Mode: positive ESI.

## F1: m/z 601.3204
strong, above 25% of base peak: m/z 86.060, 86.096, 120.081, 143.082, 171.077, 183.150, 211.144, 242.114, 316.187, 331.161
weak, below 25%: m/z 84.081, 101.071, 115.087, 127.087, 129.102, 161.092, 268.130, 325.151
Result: Likely formula C26H44N6O10 ([M+H]+, ion C26H45N6O10+). This scan alone may not settle the call. RT 195 s.
Assigned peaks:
  84.081 = C5H10N+
  86.060 = C4H8NO+
  86.096 = C5H12N+
  101.071 = C4H9N2O+
  115.087 = C5H11N2O+
  120.081 = C8H10N+
  127.087 = C6H11N2O+
  129.102 = C6H13N2O+
  143.082 = C6H11N2O2+
  161.092 = C6H13N2O3+
  171.077 = C7H11N2O3+
  183.150 = C10H19N2O+
  211.144 = C11H19N2O2+
  242.114 = C10H16N3O4+
  268.130 = C12H18N3O4+
  316.187 = C14H26N3O5+
  325.151 = C14H21N4O5+
  331.161 = C13H23N4O6+

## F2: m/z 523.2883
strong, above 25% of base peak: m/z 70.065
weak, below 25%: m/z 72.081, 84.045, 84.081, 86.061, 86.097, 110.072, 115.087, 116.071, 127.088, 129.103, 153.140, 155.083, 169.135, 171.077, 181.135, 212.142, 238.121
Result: Tentative composition C24H39N6O7+. This ion alone may not settle the call. RT 185 s.
Assigned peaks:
  70.065 = C4H8N+
  72.081 = C4H10N+
  84.045 = C4H6NO+
  84.081 = C5H10N+
  86.061 = C4H8NO+
  86.097 = C5H12N+
  110.072 = C5H8N3+
  115.087 = C5H11N2O+
  116.071 = C5H10NO2+
  127.088 = C6H11N2O+
  129.103 = C6H13N2O+
  171.077 = C7H11N2O3+

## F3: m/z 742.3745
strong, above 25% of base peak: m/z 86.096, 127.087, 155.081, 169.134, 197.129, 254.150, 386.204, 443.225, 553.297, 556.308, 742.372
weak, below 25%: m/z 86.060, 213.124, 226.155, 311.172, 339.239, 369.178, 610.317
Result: Low-mass fragments fit 169.134 C9H17N2O+, 155.081 C7H11N2O2+, 127.087 C6H11N2O+, 86.096 C5H12N+, 86.060 C4H8NO+. Often a marker: 86.096 (leucine or isoleucine immonium); isomers are possible. Formula: undetermined. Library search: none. RT 192 s.

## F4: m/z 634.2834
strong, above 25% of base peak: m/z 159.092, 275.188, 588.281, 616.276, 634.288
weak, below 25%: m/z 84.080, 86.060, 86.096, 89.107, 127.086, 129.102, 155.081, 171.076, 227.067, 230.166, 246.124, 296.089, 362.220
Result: Likely formula C28H39N7O10 ([M+H]+, ion C28H40N7O10+). RT 182 s.
Assigned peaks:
  84.080 = C5H10N+
  86.060 = C4H8NO+
  86.096 = C5H12N+
  89.107 = C4H13N2+
  127.086 = C6H11N2O+
  129.102 = C6H13N2O+
  155.081 = C7H11N2O2+
  159.092 = C10H11N2+
  171.076 = C7H11N2O3+
  227.067 = C9H11N2O5+
  246.124 = C13H16N3O2+
  296.089 = C13H10N7O2+
  362.220 = C20H30N2O4+•
  634.288 = C28H40N7O10+ (precursor)

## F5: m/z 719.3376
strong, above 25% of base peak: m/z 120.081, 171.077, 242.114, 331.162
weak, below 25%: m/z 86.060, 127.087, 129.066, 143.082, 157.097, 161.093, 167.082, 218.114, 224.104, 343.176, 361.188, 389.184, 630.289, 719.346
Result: Low-mass fragments fit 171.077 C7H11N2O3+, 167.082 C8H11N2O2+, 143.082 C6H11N2O2+, 120.081 C8H10N+, 86.060 C4H8NO+. Often a marker: 120.081 (phenylalanine immonium); isomers are possible. Formula: undetermined. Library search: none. RT 184 s.

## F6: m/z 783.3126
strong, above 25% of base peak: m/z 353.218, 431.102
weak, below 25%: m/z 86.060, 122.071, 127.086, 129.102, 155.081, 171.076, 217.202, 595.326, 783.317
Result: Low-mass fragments fit 171.076 C7H11N2O3+, 122.071 C6H8N3+. Formula: undetermined. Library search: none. RT 193 s.

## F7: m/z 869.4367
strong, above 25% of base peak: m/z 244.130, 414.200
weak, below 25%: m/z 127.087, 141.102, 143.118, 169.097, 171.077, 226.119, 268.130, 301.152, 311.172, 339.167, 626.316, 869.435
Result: Low-mass fragments fit 171.077 C7H11N2O3+, 169.097 C8H13N2O2+. Formula: undetermined. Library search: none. RT 187 s.

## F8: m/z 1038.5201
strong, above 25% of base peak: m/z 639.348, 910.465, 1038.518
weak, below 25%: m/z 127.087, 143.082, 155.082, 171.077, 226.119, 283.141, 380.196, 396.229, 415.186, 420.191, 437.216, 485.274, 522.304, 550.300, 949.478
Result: Low-mass fragments fit 171.077 C7H11N2O3+, 155.082 C7H11N2O2+, 143.082 C6H11N2O2+, 127.087 C6H11N2O+. Formula: undetermined. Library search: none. RT 187 s.

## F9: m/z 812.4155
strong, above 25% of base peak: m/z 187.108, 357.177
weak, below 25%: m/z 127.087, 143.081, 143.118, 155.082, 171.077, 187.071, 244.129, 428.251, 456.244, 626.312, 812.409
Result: Low-mass fragments fit 171.077 C7H11N2O3+, 127.087 C6H11N2O+. Formula: undetermined. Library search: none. RT 193 s.

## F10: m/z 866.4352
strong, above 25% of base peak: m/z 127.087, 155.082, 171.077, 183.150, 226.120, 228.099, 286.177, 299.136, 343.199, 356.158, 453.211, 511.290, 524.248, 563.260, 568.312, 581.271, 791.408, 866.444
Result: Low-mass fragments fit 171.077 C7H11N2O3+, 155.082 C7H11N2O2+, 127.087 C6H11N2O+. Formula: undetermined. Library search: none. RT 194 s.

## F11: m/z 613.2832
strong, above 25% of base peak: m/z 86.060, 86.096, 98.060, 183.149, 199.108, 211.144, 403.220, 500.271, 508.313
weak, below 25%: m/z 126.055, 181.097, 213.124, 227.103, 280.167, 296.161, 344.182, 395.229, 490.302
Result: Likely formula C26H40N6O11 ([M+H]+, ion C26H41N6O11+). Class: Polypeptides. This scan alone may not settle the call. RT 187 s.
Assigned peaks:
  86.060 = C4H8NO+
  86.096 = C5H12N+
  98.060 = C5H8NO+
  126.055 = C6H8NO2+
  181.097 = C9H13N2O2+
  183.149 = C10H19N2O+
  199.108 = C9H15N2O3+
  211.144 = C11H19N2O2+
  213.124 = C10H17N2O3+
  227.103 = C10H15N2O4+
  280.167 = C14H22N3O3+
  296.161 = C14H22N3O4+
  344.182 = C15H26N3O6+
  395.229 = C19H31N4O5+
  500.271 = C22H38N5O8+
Structure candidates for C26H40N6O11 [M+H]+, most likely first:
  CC(NC(=O)C1CCC(=O)N1)C(=O)NC(CO)C(=O)N1CCCC1C(=O)NC(CCC(=O)O)C(=O)NC(C(=O)O)C(C)C (in silico) (0.11)
  something else (0.89)

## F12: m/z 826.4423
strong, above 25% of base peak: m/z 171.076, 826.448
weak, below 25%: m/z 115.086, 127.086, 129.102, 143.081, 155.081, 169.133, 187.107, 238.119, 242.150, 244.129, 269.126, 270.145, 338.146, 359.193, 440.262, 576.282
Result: Low-mass fragments fit 171.076 C7H11N2O3+, 169.133 C9H17N2O+, 155.081 C7H11N2O2+, 143.081 C6H11N2O2+, 129.102 C6H13N2O+, 127.086 C6H11N2O+, 115.086 C5H11N2O+. Formula: undetermined. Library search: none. RT 189 s.

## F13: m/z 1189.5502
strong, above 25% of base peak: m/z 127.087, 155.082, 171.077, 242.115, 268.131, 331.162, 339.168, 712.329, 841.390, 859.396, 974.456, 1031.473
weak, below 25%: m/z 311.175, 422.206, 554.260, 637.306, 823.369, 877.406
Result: Low-mass fragments fit 171.077 C7H11N2O3+, 127.087 C6H11N2O+. Formula: undetermined. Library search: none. RT 195 s.

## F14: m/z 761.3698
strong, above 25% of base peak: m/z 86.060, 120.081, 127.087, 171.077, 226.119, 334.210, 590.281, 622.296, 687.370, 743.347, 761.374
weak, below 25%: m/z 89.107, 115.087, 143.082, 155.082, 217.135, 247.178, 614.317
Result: Low-mass fragments fit 171.077 C7H11N2O3+, 155.082 C7H11N2O2+, 143.082 C6H11N2O2+, 127.087 C6H11N2O+, 120.081 C8H10N+, 115.087 C5H11N2O+, 89.107 C4H13N2+, 86.060 C4H8NO+. Often a marker: 120.081 (phenylalanine immonium); isomers are possible. Formula: undetermined. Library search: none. RT 195 s.

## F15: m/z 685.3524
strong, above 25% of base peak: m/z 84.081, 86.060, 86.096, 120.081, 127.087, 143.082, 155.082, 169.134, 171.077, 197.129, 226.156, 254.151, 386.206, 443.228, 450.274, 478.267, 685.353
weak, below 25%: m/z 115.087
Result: Low-mass fragments fit 171.077 C7H11N2O3+, 169.134 C9H17N2O+, 155.082 C7H11N2O2+, 143.082 C6H11N2O2+, 127.087 C6H11N2O+, 120.081 C8H10N+, 115.087 C5H11N2O+, 86.096 C5H12N+, 86.060 C4H8NO+, 84.081 C5H10N+. Often a marker: 120.081 (phenylalanine immonium), 86.096 (leucine or isoleucine immonium), 84.081 (lysine or pipecolate immonium); isomers are possible. Formula: undetermined. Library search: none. RT 183 s.

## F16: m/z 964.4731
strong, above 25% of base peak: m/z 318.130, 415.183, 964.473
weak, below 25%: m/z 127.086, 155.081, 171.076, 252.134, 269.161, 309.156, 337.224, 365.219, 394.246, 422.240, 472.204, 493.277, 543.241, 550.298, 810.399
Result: Tentative composition C42H66N11O15+. This ion alone may not settle the call. RT 189 s.
Assigned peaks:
  127.086 = C6H11N2O+
  155.081 = C7H11N2O2+
  171.076 = C7H11N2O3+
  252.134 = C12H18N3O3+
  269.161 = C12H21N4O3+
  309.156 = C14H21N4O4+
  318.130 = C12H20N3O7+
  337.224 = C17H29N4O3+
  810.399 = C35H56N9O13+
  964.473 = C42H66N11O15+ (precursor)

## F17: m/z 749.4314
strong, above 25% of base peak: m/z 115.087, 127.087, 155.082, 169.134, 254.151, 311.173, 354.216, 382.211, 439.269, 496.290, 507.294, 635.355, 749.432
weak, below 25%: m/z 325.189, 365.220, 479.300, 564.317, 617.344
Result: Low-mass fragments fit 155.082 C7H11N2O2+, 127.087 C6H11N2O+, 115.087 C5H11N2O+. Formula: undetermined. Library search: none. RT 191 s.

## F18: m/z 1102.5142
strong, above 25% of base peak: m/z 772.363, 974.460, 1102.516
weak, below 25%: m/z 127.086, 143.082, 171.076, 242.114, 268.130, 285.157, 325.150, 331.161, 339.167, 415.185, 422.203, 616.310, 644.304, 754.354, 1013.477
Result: Low-mass fragments fit 171.076 C7H11N2O3+, 143.082 C6H11N2O2+, 127.086 C6H11N2O+. Formula: undetermined. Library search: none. RT 194 s.

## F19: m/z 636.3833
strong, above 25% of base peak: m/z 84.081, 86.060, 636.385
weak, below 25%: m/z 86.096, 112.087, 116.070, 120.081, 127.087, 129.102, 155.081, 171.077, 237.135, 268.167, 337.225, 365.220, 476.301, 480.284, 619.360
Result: Likely formula C29H49N9O7 ([M+H]+, ion C29H50N9O7+). Class: Polypeptides. This scan alone may not settle the call. RT 189 s.
Assigned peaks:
  84.081 = C5H10N+
  86.060 = C4H8NO+
  86.096 = C5H12N+
  112.087 = C5H10N3+
  116.070 = C5H10NO2+
  120.081 = C8H10N+
  127.087 = C6H11N2O+
  129.102 = C6H13N2O+
  155.081 = C7H11N2O2+
  171.077 = C7H11N2O3+
  237.135 = C11H17N4O2+
  268.167 = C15H24O4+•
  337.225 = C19H31NO4+•
  636.385 = C29H50N9O7+ (precursor)

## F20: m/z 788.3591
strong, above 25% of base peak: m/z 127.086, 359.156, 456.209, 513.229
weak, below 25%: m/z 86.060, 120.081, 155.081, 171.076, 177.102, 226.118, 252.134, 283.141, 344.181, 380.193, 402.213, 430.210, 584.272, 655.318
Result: Tentative composition C35H50N9O12+. This ion alone may not settle the call. RT 190 s.
Assigned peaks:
  86.060 = C4H8NO+
  120.081 = C8H10N+
  127.086 = C6H11N2O+
  155.081 = C7H11N2O2+
  171.076 = C7H11N2O3+
  226.118 = C10H16N3O3+
  252.134 = C12H18N3O3+
  344.181 = C15H26N3O6+
  380.193 = C17H26N5O5+

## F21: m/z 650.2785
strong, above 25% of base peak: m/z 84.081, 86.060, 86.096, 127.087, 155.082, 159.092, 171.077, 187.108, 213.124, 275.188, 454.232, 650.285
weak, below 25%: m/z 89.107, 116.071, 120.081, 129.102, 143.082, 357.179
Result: Low-mass fragments fit 171.077 C7H11N2O3+, 159.092 C10H11N2+, 155.082 C7H11N2O2+, 143.082 C6H11N2O2+, 129.102 C6H13N2O+, 127.087 C6H11N2O+, 120.081 C8H10N+, 116.071 C5H10NO2+, 89.107 C4H13N2+, 86.096 C5H12N+, 86.060 C4H8NO+, 84.081 C5H10N+. Often a marker: 159.092 (tryptophan immonium), 120.081 (phenylalanine immonium), 86.096 (leucine or isoleucine immonium); isomers are possible. Formula candidates: C27H44N3O15+, score 0.25. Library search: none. RT 191 s.

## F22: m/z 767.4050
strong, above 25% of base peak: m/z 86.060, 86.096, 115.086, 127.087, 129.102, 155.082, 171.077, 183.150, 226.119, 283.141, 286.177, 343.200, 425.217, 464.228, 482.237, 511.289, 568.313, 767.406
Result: Low-mass fragments fit 171.077 C7H11N2O3+, 155.082 C7H11N2O2+, 129.102 C6H13N2O+, 127.087 C6H11N2O+, 115.086 C5H11N2O+, 86.096 C5H12N+, 86.060 C4H8NO+. Often a marker: 86.096 (leucine or isoleucine immonium); isomers are possible. Formula: undetermined. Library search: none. RT 190 s.

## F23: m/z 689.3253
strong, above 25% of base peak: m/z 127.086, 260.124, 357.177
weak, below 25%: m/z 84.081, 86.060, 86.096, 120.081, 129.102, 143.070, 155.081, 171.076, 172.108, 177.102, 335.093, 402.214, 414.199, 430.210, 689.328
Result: Low-mass fragments fit 172.108 C7H14N3O2+, 171.076 C7H11N2O3+, 155.081 C7H11N2O2+, 143.070 C7H11O3+, 129.102 C6H13N2O+, 127.086 C6H11N2O+, 120.081 C8H10N+, 86.096 C5H12N+, 86.060 C4H8NO+, 84.081 C5H10N+. Formula candidates: C30H49N4O14+, score 0.08. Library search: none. RT 182 s.

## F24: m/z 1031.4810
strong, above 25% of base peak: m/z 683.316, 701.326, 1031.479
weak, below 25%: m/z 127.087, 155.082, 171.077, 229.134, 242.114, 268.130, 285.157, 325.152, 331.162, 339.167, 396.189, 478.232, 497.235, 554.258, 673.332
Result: Low-mass fragments fit 171.077 C7H11N2O3+, 155.082 C7H11N2O2+, 127.087 C6H11N2O+. Formula: undetermined. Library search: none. RT 189 s.

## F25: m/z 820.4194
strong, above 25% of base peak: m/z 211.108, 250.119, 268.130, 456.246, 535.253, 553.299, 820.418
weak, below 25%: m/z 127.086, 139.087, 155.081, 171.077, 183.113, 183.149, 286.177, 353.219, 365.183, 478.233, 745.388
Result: Precursor loses C2H5NO2 to 745.388. Low-mass fragments fit 171.077 C7H11N2O3+, 155.081 C7H11N2O2+, 139.087 C7H11N2O+, 127.086 C6H11N2O+. Formula: undetermined. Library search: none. RT 188 s.

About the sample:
Organism or sample type: Burkholderia
MS platform: Orbitrap ID-X
Sample: medium: M9; method: Orbitrap ID-X LC-MS/MS; extract: XAD resin
Study: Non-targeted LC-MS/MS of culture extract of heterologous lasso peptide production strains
